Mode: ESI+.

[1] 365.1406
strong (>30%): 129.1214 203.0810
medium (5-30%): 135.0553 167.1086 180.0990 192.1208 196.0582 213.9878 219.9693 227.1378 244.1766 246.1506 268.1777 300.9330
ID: Not annotated. RT 86 s.

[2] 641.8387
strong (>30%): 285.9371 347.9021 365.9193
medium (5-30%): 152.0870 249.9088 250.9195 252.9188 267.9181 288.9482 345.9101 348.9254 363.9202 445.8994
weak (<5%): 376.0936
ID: Reads as inorganic or metal-containing ion. RT 259 s.

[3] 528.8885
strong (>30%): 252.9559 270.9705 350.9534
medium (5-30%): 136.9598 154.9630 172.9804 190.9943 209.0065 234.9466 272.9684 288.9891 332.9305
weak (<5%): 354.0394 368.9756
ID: Reads as inorganic or metal-containing ion. RT 282 s.

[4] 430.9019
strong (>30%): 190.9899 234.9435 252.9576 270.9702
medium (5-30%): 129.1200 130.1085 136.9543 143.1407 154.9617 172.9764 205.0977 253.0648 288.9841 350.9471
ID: Reads as inorganic or metal-containing ion. RT 296 s.

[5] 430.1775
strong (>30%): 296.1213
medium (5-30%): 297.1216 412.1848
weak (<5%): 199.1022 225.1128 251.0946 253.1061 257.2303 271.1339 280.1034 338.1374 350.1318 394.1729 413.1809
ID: Peaks explained: 297.1216 C17H17N2O3+, 296.1213 C20H14N3+, 271.1339 C17H19O3+. Tentative composition C25H24N3O4+. RT 578 s.

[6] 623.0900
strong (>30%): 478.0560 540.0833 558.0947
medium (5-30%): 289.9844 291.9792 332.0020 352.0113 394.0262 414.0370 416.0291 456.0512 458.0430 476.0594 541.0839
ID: Tentative formulas, best first: C18H29N2O18P2+ (100% of fragment height). RT 600 s.

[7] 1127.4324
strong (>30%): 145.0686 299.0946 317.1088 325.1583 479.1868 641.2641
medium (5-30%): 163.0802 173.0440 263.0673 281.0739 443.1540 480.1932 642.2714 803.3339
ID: Precursor loses C12H20O10 to 803.3339. RT 603 s.

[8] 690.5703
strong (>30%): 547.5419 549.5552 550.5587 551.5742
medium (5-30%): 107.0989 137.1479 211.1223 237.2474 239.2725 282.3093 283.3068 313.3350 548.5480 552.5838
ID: Tentative formulas, best first: C42H76NO6+ (74% of fragment height). Precursor loses C2H8NO4P to 549.5552. RT 661 s.

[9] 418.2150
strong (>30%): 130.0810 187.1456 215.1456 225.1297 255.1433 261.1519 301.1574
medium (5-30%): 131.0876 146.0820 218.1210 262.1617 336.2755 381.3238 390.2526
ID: Tentative formulas, best first: C22H32N3O3S+ (85% of fragment height). RT 665 s.

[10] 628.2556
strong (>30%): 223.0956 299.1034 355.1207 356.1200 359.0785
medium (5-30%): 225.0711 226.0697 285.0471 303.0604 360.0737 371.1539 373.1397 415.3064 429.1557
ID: Tentative formulas, best first: C36H38NO9+ (93% of fragment height). RT 739 s.

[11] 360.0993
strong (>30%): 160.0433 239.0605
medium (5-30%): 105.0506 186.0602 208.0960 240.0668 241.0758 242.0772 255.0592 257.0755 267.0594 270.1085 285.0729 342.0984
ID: Tentative formulas, best first: C17H18N3O4S+ (89% of fragment height). RT 740 s.

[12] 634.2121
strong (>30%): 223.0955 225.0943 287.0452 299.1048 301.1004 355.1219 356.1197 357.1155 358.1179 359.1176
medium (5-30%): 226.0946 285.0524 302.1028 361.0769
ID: Tentative formulas, best first: C30H36NO14+ (96% of fragment height). RT 747 s.

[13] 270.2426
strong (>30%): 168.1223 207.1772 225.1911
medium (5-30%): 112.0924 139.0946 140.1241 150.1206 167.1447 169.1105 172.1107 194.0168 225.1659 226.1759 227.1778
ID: Tentative composition C16H32NO2+. A better scan would help confirm this. Much of the strong signal is not assigned to this ion. RT 778 s.

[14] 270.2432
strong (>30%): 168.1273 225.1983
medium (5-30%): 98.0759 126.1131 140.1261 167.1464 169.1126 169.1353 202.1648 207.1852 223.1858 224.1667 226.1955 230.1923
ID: Tentative composition C16H32NO2+. A better scan would help confirm this. Much of the strong signal is not assigned to this ion. RT 840 s.

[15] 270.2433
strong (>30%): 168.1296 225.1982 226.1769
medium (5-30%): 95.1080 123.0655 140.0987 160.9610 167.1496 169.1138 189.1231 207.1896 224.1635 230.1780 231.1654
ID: Tentative composition C16H32NO2+. A better scan would help confirm this. Much of the strong signal is not assigned to this ion. RT 841 s.

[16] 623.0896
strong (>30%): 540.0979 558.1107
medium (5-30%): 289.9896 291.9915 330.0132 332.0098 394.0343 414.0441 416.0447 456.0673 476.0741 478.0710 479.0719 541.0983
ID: Tentative formulas, best first: C18H29N2O18P2+ (97% of fragment height). RT 859 s.

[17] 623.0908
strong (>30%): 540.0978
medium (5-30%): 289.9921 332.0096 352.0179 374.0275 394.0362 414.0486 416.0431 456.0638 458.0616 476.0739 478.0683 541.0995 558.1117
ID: Tentative formulas, best first: C18H29N2O18P2+ (100% of fragment height). RT 872 s.

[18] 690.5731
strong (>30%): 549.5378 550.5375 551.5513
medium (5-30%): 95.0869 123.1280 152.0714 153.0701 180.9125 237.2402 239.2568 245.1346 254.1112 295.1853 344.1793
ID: Fragments with one fitting formula: 95.0869 C7H11+. RT 1123 s.

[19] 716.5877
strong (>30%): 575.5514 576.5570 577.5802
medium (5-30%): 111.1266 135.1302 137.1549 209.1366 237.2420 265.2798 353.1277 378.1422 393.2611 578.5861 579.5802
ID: Tentative formulas, best first: C44H78NO6+ (68% of fragment height). RT 1125 s.

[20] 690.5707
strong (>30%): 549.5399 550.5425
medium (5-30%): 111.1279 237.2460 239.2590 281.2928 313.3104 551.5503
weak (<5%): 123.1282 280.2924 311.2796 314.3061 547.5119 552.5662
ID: Tentative formulas, best first: C42H76NO6+ (81% of fragment height). RT 1134 s.

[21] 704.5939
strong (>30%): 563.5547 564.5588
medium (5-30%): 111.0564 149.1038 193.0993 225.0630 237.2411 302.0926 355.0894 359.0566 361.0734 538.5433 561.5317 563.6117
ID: Tentative formulas, best first: C40H83NO6P+ (81% of fragment height). Fragments with one fitting formula: 111.0564 C5H7N2O+. RT 1193 s.

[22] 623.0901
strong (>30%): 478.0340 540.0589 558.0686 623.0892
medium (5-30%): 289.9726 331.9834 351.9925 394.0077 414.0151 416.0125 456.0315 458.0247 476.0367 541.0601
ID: Tentative formulas, best first: C18H29N2O18P2+ (100% of fragment height). RT 1237 s.

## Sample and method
Source given for the study: Colostethus panamansis
Acquired on: maXis
Setting: dorsal skin
Medium: R2A broth
Extract: ethyl acetate
Dataset: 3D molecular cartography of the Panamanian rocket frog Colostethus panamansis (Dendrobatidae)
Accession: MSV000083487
